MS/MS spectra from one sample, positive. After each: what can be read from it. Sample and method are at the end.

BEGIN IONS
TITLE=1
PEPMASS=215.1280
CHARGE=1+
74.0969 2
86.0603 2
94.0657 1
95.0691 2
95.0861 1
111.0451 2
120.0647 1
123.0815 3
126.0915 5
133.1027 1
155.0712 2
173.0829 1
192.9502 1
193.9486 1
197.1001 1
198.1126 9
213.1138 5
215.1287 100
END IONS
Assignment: Ion formula probably C11H19O4+. This spectrum alone may not be enough to confirm it. Elutes at 116 s.

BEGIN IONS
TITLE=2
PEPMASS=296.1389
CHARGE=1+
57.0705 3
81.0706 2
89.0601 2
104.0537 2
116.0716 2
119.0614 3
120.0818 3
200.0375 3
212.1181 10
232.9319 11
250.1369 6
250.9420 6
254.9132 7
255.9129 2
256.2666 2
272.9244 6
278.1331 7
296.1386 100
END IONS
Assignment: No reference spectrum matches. No formula scored well. By mass alone: 89.0601 C4H9O2+, 81.0706 C6H9+, 57.0705 C4H9+. Commonly read as 89.0601 (polyethylene glycol unit), though other structures fit. Elutes at 109 s.

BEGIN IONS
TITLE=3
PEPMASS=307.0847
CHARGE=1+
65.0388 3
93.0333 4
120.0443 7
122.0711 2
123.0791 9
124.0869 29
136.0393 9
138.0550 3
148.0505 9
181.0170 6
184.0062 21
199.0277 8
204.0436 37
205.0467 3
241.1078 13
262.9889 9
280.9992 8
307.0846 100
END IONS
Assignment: Likely Cc1cc(C)nc(NS(=O)(=O)c2ccc(NC=O)cc2)n1 (C13H14N4O3S, [M+H]+). Likely class: Benzene and substituted derivatives. Confidence 0.72. Elutes at 112 s.
Peak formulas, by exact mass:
307.0846: C13H15N4O3S+ precursor
241.1078: C13H13N4O+ (loss of H2O2S)
204.0436: C6H10N3O3S+
199.0277: C6H7N4O2S+
184.0062: C7H6NO3S+ (piece *S(=O)(=O)c1ccc(NC=O)cc1)
181.0170: C6H5N4OS+
148.0505: C7H6N3O+
138.0550: C7H8NO2+
136.0393: C7H6NO2+
124.0869: C6H10N3+ (piece *Nc1nc(C)cc(C)n1)
123.0791: C6H9N3+•
122.0711: C6H8N3+ (piece *Nc1nc(C)cc(C)n1)
120.0443: C7H6NO+ (piece *c1ccc(NC=O)cc1)
93.0333: C6H5O+
65.0388: C5H5+
Ranked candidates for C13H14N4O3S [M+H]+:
0.72 Cc1cc(C)nc(NS(=O)(=O)c2ccc(NC=O)cc2)n1
0.28 not listed

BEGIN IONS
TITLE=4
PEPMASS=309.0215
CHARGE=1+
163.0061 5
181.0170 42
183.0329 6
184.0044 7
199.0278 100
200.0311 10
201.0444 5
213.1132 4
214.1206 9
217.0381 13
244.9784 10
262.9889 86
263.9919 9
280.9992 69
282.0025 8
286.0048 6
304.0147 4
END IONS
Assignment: Probably not a sample metabolite as such: calcium adduct ion, CaC11H13N2O4S+. Confidence 0.67. Elutes at 114 s.

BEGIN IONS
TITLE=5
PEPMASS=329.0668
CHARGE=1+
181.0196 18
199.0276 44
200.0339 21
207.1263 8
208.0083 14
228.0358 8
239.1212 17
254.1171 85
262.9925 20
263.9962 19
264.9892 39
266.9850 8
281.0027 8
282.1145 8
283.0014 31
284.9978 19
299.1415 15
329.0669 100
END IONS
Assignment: The ion is C13H14N4NaO3S+. Another ion of the same compound would help confirm this. Elutes at 111 s.

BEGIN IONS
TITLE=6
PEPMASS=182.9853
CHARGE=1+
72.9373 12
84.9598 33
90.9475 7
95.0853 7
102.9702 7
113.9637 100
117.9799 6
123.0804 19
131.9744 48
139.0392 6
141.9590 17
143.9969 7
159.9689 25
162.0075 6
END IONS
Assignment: Likely inorganic or metal-containing ion. Confidence 0.80. Elutes at 108 s.

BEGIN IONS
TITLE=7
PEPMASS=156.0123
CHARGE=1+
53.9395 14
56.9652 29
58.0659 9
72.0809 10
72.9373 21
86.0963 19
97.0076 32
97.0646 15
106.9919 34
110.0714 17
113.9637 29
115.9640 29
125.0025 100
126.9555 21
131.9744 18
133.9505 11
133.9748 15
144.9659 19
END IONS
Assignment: Ion formula probably C6H6NO2S+. This scan alone may not settle the call. Some main peaks are unassigned, so the spectrum may be mixed. Elutes at 116 s.

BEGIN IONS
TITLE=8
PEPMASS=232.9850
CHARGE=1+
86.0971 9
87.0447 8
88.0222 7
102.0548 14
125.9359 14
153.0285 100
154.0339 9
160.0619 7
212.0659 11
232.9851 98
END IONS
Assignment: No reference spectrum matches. No formula scored well. Precursor loses SO3 to 153.0285. Elutes at 112 s.

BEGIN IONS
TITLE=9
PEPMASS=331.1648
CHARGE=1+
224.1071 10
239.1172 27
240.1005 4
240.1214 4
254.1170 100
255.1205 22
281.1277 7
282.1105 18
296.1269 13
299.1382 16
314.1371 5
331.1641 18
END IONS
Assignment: C18H23N2O4+; most likely C18H22N2O4 as [M+H]+. No structure assigned. Confidence 0.82. Elutes at 109 s.
Peak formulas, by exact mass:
331.1641: C18H23N2O4+ precursor
314.1371: C18H20NO4+ (loss of NH3)
299.1382: C17H19N2O3+ (loss of CH4O)
296.1269: C18H18NO3+ (loss of H2O + NH3)
281.1277: C17H17N2O2+ (loss of CH6O2)
254.1170: C16H16NO2+ (loss of C2H7NO2)
240.1005: C15H14NO2+ (loss of C3H9NO2)
239.1172: C15H15N2O+ (loss of C3H8O3)
224.1071: C15H14NO+

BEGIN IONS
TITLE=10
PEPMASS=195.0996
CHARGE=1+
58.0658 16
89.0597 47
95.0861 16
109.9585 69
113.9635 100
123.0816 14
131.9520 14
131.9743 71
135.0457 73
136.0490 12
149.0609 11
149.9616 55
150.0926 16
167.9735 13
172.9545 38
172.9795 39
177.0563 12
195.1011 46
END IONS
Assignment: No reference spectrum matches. No formula scored well. By mass alone: 95.0861 C7H11+, 89.0597 C4H9O2+, 58.0658 C3H8N+. Commonly read as 89.0597 (polyethylene glycol unit), though other structures fit. Elutes at 111 s.

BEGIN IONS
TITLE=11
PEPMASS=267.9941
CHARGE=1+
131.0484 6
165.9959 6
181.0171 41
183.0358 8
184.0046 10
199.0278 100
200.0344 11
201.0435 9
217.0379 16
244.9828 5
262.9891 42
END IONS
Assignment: Likely metal adduct ion. Confidence 0.72. Elutes at 113 s.

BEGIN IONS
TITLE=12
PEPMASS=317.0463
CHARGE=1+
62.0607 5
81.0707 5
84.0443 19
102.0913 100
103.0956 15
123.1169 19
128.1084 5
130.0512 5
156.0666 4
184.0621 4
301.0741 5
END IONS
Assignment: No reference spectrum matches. No formula scored well. By mass alone: 84.0443 C4H6NO+. Commonly read as 84.0443 (glutamate or glutamine fragment), though other structures fit. Elutes at 115 s.

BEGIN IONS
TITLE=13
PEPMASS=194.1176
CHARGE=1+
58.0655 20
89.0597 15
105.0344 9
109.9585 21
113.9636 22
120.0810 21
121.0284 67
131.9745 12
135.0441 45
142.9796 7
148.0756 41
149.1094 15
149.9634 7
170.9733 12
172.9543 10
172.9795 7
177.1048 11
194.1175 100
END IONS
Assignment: C11H16NO2+; most likely C11H15NO2 as [M+H]+. No structure assigned. Confidence 0.79. Elutes at 118 s.
Peak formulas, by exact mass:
194.1175: C11H16NO2+ precursor
148.0756: C9H10NO+ (loss of C2H6O)
135.0441: C8H7O2+ (loss of C3H9N)
121.0284: C7H5O2+ (loss of C4H11N)
120.0810: C8H10N+ (loss of C3H6O2)
105.0344: C7H5O+ (loss of C4H11NO)
58.0655: C3H8N+
Ranked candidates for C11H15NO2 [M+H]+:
0.11 Ethyl 2-(ethylamino)benzoate, CCNc1ccccc1C(=O)OCC
0.04 1,3-Benzodioxolylbutanamine, CCC(N)Cc1ccc2c(c1)OCO2
0.85 not listed

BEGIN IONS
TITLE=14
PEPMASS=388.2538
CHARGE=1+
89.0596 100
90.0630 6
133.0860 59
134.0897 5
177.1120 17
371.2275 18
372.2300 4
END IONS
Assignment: Likely Octaethylene glycol, OCCOCCOCCOCCOCCOCCOCCOCCO (C16H34O9, [M+NH4]+). Confidence 0.90. Elutes at 118 s.
Peak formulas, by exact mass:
371.2275: C16H35O9+ (loss of NH3)
177.1120: C8H17O4+ (piece *CCOCCOCCOCCO)
133.0860: C6H13O3+ (piece *CCOCCOCCO)
89.0596: C4H9O2+ (piece *CCOCCO)
Ranked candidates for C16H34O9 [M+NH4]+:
0.90 Octaethylene glycol, OCCOCCOCCOCCOCCOCCOCCOCCO
0.10 not listed

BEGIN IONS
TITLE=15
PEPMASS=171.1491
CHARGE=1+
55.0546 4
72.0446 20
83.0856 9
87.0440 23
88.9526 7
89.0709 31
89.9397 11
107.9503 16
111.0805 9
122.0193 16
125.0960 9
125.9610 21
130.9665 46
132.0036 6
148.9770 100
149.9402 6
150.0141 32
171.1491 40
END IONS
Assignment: Ion formula probably C9H19N2O+. This scan alone may not settle the call. Some main peaks are unassigned, so the spectrum may be mixed. Elutes at 117 s.

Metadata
Species: Homo sapiens
Mass spectrometer: Q Exactive
Preparation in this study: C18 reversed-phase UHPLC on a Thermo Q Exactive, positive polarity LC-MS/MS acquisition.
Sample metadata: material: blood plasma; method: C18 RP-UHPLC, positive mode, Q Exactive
Data set: ONR HumanStudy
Repository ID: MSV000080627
